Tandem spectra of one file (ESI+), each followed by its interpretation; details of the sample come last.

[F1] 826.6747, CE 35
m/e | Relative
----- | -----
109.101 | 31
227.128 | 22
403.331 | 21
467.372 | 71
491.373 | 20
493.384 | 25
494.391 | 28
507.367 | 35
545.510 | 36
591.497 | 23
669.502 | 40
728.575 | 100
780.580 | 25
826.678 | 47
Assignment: Fragments with one fitting formula: 109.101 C8H13+. RT 6.8 min.

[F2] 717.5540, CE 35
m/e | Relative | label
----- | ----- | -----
86.097 | 9 | C5H12N+
87.044 | 3 | 
89.060 | 9 | 
125.000 | 7 | C2H6O4P+
133.086 | 7 | 
184.074 | 100 | C12H10NO+
185.078 | 11 | 
339.779 | 3 | 
460.345 | 3 | 
Assignment: Tentative composition C39H78N2O7P+. The spectrum may be mixed. RT 6.7 min.

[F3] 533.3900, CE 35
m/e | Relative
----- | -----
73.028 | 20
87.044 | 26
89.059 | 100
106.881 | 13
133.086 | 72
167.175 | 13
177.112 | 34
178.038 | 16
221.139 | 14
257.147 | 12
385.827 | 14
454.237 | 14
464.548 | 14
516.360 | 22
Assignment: Fragments with one fitting formula: 133.086 C6H13O3+, 89.059 C4H9O2+, 87.044 C4H7O2+, 73.028 C3H5O2+. The spectrum may be mixed. RT 6.6 min.

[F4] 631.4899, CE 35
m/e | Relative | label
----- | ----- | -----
81.052 | 5 | 
89.059 | 15 | 
133.086 | 10 | 
250.311 | 4 | 
304.011 | 4 | 
375.361 | 5 | C26H47O+
382.432 | 5 | 
473.063 | 4 | 
631.490 | 100 | C37H68NaO6+ precursor
Assignment: Tentative composition C37H68NaO6+. RT 6.6 min.

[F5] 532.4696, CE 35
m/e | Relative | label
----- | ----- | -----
87.044 | 1 | C4H7O2+
89.059 | 3 | 
121.065 | 1 | C8H9O+
133.086 | 2 | 
147.080 | 1 | C10H11O+
165.091 | 1 | C10H13O2+
177.111 | 1 | 
221.138 | 1 | 
233.190 | 2 | C16H25O+
277.216 | 2 | C18H29O2+
403.232 | 2 | 
487.397 | 1 | 
515.357 | 4 | 
532.469 | 100 | C32H63NNaO3+ precursor
Assignment: Ion formula C32H63NNaO3+; adduct and structure open. Class: Sphingolipids. This ion alone may not settle the call. RT 6.7 min.

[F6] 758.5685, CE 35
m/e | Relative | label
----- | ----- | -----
86.096 | 7 | C5H12N+
125.000 | 8 | C2H6O4P+
184.073 | 100 | C5H15NO4P+
758.569 | 22 | C42H81NO8P+ precursor
Assignment: Probably PC 34:2, C42H80NO8P, as [M+H]+. RT 6.7 min.

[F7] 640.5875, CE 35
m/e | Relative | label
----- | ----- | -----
255.232 | 4 | C16H31O2+
283.263 | 100 | C18H35O2+
311.294 | 5 | C20H39O2+
640.587 | 55 | C39H78NO5+ precursor
Assignment: Tentative composition C39H78NO5+. RT 6.9 min.

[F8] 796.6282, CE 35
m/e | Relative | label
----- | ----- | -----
97.101 | 21 | C7H13+
109.101 | 23 | C8H13+
125.096 | 20 | C8H13O+
189.112 | 24 | C9H17O4+
227.127 | 74 | C12H19O4+
227.200 | 53 | C14H27O2+
279.232 | 37 | C18H31O2+
313.274 | 21 | C19H37O3+
483.368 | 70 | C28H51O6+
505.353 | 31 | 
523.363 | 100 | C30H51O7+
591.498 | 79 | C37H67O5+
601.518 | 22 | C39H69O4+
761.592 | 53 | C46H81O8+ (loss of H2O + NH3)
Assignment: Tentative composition C46H86NO9+. RT 6.6 min.

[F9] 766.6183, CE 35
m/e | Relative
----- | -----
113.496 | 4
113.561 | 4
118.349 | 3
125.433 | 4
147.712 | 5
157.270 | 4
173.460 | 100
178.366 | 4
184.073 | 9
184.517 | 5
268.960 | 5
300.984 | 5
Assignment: Tentative composition C45H84NO8+. Some main peaks are unassigned, so the spectrum may be mixed. RT 6.6 min.

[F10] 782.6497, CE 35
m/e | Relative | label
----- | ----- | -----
95.085 | 7 | C7H11+
109.101 | 17 | C8H13+
155.106 | 4 | 
173.117 | 4 | C9H17O3+
184.073 | 4 | 
229.143 | 3 | 
245.226 | 6 | C18H29+
263.237 | 11 | C18H31O+
313.273 | 6 | C19H37O3+
467.373 | 100 | C28H51O5+
467.411 | 3 | 
491.373 | 82 | 
575.503 | 38 | C37H67O4+
747.612 | 3 | 
Assignment: Tentative composition C46H88NO8+. RT 6.9 min.

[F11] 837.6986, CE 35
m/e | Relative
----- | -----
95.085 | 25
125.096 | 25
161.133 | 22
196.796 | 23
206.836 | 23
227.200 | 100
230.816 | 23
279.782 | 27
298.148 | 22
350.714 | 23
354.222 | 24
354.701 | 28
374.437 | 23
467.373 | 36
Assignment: Fragments with one fitting formula: 125.096 C8H13O+, 95.085 C7H11+. RT 6.9 min.

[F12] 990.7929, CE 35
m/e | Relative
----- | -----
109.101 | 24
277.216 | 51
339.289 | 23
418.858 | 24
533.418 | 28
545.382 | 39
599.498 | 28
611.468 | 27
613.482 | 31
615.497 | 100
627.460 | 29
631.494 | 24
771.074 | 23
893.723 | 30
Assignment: Fragments with one fitting formula: 109.101 C8H13+. RT 6.8 min.

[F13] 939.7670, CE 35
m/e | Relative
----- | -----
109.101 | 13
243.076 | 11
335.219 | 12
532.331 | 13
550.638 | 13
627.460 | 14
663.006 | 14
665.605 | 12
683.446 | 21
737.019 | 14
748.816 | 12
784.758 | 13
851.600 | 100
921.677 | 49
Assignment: Fragments with one fitting formula: 109.101 C8H13+. The spectrum may be mixed. RT 6.6 min.

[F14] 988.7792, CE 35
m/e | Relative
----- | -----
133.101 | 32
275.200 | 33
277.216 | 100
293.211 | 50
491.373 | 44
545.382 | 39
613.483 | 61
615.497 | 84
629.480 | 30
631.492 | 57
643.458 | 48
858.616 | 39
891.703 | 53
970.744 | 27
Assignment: Fragments with one fitting formula: 133.101 C10H13+. RT 6.7 min.

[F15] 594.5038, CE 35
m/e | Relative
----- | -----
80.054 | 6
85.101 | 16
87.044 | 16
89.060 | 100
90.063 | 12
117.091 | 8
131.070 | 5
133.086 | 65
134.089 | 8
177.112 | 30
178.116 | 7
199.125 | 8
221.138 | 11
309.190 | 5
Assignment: Fragments with one fitting formula: 133.086 C6H13O3+, 117.091 C6H13O2+, 89.060 C4H9O2+, 87.044 C4H7O2+, 85.101 C6H13+. RT 6.6 min.

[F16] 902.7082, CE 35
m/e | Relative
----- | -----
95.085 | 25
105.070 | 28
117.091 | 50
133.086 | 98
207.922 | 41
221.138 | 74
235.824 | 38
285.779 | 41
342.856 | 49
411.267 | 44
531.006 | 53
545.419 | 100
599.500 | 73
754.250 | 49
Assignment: Fragments with one fitting formula: 133.086 C6H13O3+, 117.091 C6H13O2+, 105.070 C8H9+, 95.085 C7H11+. The spectrum may be mixed. RT 6.6 min.

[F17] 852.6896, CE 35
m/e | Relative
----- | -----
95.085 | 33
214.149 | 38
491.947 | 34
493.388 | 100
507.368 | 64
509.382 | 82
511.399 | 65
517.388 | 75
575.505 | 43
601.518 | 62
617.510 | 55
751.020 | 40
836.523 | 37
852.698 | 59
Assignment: Fragments with one fitting formula: 95.085 C7H11+. RT 6.8 min.

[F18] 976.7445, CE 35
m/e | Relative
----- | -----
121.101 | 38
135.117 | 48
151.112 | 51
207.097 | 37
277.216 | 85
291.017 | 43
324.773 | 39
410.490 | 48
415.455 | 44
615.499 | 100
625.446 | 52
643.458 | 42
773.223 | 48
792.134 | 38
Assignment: Fragments with one fitting formula: 135.117 C10H15+, 121.101 C9H13+. RT 6.6 min.

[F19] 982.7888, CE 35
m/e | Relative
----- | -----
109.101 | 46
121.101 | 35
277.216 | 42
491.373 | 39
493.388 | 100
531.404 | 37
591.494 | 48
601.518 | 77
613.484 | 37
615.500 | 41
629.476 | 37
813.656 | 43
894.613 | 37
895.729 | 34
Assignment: Fragments with one fitting formula: 121.101 C9H13+, 109.101 C8H13+. RT 6.8 min.

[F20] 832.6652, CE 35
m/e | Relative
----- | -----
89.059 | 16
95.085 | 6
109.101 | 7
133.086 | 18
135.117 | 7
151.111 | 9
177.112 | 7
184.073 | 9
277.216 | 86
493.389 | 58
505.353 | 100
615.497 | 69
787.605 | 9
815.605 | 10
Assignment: Fragments with one fitting formula: 151.111 C10H15O+, 135.117 C10H15+, 133.086 C6H13O3+, 109.101 C8H13+, 95.085 C7H11+, 89.059 C4H9O2+. RT 6.7 min.

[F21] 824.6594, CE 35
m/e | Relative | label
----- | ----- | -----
95.085 | 17 | C7H11+
97.101 | 19 | C7H13+
125.096 | 25 | C8H13O+
189.112 | 22 | C9H17O4+
227.127 | 92 | C12H19O4+
489.358 | 19 | 
493.389 | 19 | C30H53O5+
507.368 | 50 | C30H51O6+
509.383 | 100 | C30H53O6+
523.363 | 25 | C30H51O7+
591.497 | 27 | C37H67O5+
601.518 | 61 | C39H69O4+
771.612 | 54 | C48H83O7+ (loss of 2 H2O + NH3)
789.622 | 31 | C48H85O8+ (loss of H2O + NH3)
Assignment: Tentative composition C48H90NO9+. RT 6.6 min.

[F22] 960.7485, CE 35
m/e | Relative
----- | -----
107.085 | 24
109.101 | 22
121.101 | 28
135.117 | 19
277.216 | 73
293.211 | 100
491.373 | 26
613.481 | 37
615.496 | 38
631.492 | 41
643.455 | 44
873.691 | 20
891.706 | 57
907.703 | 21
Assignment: Fragments with one fitting formula: 135.117 C10H15+, 121.101 C9H13+, 109.101 C8H13+, 107.085 C8H11+. RT 6.7 min.

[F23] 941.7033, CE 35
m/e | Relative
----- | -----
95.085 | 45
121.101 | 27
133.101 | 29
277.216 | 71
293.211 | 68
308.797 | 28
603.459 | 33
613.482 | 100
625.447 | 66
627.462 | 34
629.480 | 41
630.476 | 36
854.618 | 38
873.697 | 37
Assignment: Fragments with one fitting formula: 133.101 C10H13+, 121.101 C9H13+, 95.085 C7H11+. RT 6.9 min.

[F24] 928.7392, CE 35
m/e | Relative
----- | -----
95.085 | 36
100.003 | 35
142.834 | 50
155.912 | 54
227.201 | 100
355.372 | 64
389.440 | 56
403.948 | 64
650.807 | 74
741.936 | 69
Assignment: Tentative composition C60H98NO6+. This scan alone may not settle the call. Some main peaks are unassigned, so the spectrum may be mixed. RT 6.8 min.

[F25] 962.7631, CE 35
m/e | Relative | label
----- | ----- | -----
105.070 | 18 | C8H9+
109.101 | 21 | C8H13+
121.101 | 20 | C9H13+
151.111 | 20 | C10H15O+
277.216 | 100 | C18H29O2+
293.210 | 26 | C18H29O3+
351.253 | 16 | C21H35O4+
493.390 | 27 | C33H51NO2+•
505.352 | 29 | C30H49O6+
545.382 | 20 | C33H53O6+
589.482 | 26 | C37H65O5+
615.497 | 76 | C39H67O5+
627.461 | 25 | 
846.613 | 18 | 
Assignment: Tentative composition C57H104NO10+. RT 6.6 min.

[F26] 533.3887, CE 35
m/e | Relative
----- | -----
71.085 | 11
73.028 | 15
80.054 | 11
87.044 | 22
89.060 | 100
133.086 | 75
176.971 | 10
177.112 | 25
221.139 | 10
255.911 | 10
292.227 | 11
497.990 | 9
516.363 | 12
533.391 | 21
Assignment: Fragments with one fitting formula: 133.086 C6H13O3+, 89.060 C4H9O2+, 87.044 C4H7O2+, 73.028 C3H5O2+, 71.085 C5H11+. The spectrum may be mixed. RT 7.0 min.

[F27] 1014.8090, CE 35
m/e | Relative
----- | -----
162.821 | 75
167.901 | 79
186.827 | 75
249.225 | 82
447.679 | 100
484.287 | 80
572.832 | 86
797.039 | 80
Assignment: Tentative composition C58H110NO12+. What was isolated is the M+2 isotope of that ion. RT 7.0 min.

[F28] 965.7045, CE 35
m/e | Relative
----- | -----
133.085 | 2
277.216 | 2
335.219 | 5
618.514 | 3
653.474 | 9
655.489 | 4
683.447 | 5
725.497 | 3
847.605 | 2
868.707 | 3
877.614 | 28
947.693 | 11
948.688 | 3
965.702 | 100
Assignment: Neutral losses: H2O to 947.693. Fragments with one fitting formula: 133.085 C6H13O3+. RT 6.7 min.

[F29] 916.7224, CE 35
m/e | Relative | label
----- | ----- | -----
95.085 | 18 | C7H11+
107.085 | 18 | C8H11+
133.101 | 15 | C10H13+
179.143 | 28 | C12H19O+
221.153 | 45 | C14H21O2+
261.221 | 20 | C18H29O+
277.216 | 46 | C18H29O2+
293.211 | 16 | C18H29O3+
555.405 | 45 | C35H55O5+
559.435 | 100 | C35H59O5+
587.465 | 39 | C37H63O5+
599.503 | 41 | C39H67O4+
615.497 | 23 | C39H67O5+
625.448 | 17 | 
Assignment: Tentative composition C55H98NO9+. RT 6.9 min.

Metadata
Source: Homo sapiens
Acquired on: Obitrap ID-X Tribrid
Method: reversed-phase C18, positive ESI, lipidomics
Decomposition stage: Fresh
Material: tibial bone
Clinical group: deceased body donor
Time: 2-10 days (fresh, pre-placement)
Data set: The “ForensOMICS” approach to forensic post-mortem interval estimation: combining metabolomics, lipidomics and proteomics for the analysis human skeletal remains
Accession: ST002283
